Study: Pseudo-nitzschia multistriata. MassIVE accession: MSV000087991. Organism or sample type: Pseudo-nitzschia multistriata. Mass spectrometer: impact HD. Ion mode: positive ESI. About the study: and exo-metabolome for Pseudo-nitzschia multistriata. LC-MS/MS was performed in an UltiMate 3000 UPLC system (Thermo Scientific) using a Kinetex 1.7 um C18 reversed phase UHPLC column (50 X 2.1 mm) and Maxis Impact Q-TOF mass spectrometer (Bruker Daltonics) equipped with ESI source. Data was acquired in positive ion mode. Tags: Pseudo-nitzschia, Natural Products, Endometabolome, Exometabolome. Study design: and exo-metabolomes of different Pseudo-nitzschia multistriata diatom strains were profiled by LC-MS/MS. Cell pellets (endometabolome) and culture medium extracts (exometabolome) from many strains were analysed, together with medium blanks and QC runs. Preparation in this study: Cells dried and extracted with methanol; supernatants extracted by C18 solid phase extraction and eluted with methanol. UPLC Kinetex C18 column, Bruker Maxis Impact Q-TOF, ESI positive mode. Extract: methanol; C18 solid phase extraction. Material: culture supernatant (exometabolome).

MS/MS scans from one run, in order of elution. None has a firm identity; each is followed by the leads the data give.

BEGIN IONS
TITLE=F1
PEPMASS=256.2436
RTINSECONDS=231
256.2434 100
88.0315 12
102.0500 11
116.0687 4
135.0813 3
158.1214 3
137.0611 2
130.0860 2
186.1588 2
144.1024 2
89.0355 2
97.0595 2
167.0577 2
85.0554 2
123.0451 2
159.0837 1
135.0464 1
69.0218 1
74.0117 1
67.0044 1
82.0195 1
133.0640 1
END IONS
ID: Unassigned.

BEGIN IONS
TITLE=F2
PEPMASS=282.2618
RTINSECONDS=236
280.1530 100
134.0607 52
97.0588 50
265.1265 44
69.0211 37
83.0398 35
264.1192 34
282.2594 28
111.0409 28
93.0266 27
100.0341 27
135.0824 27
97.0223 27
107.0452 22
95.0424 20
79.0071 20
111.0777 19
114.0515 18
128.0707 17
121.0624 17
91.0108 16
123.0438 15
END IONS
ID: Not annotated.

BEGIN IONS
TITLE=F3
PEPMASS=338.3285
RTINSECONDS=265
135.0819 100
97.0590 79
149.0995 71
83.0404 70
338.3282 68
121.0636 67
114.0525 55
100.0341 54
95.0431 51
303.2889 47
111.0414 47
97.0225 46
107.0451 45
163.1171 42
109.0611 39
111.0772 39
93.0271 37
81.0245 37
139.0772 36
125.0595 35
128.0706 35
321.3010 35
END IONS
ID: Losses from the precursor: NH3 to 321.3010. Small ions: 128.0706 C6H10NO2+, 125.0595 C7H9O2+.

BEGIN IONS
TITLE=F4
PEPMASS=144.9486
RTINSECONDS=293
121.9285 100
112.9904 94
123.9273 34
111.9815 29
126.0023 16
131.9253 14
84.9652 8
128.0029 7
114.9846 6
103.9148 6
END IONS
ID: Reads as inorganic or metal-containing ion.

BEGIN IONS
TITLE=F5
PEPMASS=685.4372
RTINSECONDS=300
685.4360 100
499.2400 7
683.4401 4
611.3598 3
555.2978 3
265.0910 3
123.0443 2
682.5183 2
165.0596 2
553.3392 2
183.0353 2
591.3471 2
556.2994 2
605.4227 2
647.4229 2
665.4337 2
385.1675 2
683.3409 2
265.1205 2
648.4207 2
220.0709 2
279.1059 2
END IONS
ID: Composition C42H63NaO4P+; not identified further. This ion alone may not settle the call.

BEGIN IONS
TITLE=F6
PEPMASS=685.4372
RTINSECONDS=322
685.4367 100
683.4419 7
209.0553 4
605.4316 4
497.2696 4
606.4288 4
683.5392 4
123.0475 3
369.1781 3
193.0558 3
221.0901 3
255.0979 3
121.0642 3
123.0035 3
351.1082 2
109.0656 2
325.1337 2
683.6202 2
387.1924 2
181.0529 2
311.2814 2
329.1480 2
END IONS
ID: Composition C42H63NaO4P+; not identified further. This ion alone may not settle the call.

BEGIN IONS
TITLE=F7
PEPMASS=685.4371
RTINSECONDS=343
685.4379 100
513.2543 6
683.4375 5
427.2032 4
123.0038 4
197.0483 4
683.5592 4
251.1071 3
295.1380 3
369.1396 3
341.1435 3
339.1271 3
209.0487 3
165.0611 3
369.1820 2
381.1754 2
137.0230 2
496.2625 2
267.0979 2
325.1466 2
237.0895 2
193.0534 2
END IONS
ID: Tentative composition C42H63NaO4P+. This ion alone may not settle the call.

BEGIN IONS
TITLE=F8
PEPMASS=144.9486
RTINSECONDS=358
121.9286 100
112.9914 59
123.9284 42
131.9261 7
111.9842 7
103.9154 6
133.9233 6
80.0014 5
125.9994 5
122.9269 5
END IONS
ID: Reads as inorganic or metal-containing ion.

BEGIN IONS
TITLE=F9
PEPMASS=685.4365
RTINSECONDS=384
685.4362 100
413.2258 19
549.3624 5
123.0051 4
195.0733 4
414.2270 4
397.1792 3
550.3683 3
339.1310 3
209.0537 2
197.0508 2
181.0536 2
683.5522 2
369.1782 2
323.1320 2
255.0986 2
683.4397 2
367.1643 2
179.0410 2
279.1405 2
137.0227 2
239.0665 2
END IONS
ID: Tentative composition C42H63NaO4P+. This ion alone may not settle the call.

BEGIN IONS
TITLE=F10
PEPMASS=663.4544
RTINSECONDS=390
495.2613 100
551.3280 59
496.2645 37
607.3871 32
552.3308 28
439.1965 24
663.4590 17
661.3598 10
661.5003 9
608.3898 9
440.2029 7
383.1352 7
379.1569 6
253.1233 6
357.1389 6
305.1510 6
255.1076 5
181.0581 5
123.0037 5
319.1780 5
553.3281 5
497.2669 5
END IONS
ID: Composition C42H64O4P+; not identified further. This scan alone may not settle the call.

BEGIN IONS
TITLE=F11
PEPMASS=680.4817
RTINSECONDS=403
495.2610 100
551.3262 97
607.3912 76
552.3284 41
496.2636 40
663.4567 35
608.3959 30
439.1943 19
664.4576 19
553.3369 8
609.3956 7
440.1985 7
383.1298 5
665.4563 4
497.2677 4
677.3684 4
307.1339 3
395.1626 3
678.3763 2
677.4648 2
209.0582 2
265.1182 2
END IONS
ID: Tentative composition C42H67NO4P+.

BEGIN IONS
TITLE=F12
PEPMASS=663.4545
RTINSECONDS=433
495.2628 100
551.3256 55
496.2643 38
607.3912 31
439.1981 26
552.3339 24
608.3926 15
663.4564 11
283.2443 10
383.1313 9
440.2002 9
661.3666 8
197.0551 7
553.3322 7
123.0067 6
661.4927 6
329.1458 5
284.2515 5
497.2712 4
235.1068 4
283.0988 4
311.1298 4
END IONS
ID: Composition C42H64O4P+; not identified further. This scan alone may not settle the call.

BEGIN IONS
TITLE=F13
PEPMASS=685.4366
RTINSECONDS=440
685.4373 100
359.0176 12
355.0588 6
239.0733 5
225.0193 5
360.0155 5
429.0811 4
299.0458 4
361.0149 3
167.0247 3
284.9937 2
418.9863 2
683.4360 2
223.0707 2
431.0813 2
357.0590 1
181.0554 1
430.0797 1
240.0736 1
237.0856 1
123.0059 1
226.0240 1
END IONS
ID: Composition C42H63NaO4P+; not identified further. This ion alone may not settle the call.

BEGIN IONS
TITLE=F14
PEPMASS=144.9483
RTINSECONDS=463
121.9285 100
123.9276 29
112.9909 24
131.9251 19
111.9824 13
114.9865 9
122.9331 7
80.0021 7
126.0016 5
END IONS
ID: Reads as inorganic or metal-containing ion.

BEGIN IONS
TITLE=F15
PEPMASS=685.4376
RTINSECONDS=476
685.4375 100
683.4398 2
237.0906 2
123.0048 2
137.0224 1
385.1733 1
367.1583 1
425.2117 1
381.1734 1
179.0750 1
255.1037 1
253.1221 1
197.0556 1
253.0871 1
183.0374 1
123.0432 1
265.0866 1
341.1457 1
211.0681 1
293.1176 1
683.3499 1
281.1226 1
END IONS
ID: Composition C42H63NaO4P+; not identified further. This ion alone may not settle the call.

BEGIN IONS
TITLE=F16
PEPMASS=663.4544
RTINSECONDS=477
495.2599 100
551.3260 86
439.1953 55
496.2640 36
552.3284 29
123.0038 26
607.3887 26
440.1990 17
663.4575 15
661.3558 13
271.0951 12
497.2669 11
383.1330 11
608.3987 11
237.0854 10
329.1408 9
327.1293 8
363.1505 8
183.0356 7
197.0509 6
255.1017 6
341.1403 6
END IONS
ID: Likely Tris(2,4-di-tert-butylphenyl)phosphate, CC(C)(C)c1ccc(OP(=O)(Oc2ccc(C(C)(C)C)cc2C(C)(C)C)Oc2ccc(C(C)(C)C)cc2C(C)(C)C)c(C(C)(C)C)c1 (C42H63O4P, [M+H]+). Some main peaks are unassigned, so the spectrum may be mixed.

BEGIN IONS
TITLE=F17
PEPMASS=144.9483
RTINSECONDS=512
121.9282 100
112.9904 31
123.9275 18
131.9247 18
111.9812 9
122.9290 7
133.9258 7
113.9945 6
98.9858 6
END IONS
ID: Reads as inorganic or metal-containing ion.

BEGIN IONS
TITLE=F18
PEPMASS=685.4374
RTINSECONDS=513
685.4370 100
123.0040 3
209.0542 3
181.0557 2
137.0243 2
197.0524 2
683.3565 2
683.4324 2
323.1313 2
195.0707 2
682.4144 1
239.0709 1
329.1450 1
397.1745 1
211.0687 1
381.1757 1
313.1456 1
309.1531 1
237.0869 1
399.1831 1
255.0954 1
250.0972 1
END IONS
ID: Composition C42H63NaO4P+; not identified further. This ion alone may not settle the call.

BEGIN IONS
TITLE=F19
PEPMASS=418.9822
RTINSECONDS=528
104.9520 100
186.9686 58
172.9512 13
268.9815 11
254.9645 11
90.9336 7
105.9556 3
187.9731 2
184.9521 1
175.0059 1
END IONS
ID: Reads as inorganic or metal-containing ion.

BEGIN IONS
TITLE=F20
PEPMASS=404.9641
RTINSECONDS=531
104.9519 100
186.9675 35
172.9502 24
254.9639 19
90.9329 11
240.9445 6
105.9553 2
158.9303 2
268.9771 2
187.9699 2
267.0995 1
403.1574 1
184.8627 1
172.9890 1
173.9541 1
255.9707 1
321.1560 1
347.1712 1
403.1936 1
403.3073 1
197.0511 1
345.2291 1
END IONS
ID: Reads as inorganic or metal-containing ion.

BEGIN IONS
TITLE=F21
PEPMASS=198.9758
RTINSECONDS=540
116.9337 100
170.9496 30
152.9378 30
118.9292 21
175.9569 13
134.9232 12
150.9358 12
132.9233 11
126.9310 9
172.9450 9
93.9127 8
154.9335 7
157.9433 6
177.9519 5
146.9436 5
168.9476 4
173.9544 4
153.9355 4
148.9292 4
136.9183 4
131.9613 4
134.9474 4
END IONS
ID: Reads as inorganic or metal-containing ion.

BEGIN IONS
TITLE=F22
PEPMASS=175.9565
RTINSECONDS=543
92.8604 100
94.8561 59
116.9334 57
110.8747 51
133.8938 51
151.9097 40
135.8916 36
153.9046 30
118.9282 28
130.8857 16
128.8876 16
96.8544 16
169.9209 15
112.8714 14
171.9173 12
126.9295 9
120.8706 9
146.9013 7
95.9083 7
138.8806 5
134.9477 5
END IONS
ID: Reads as inorganic or metal-containing ion.
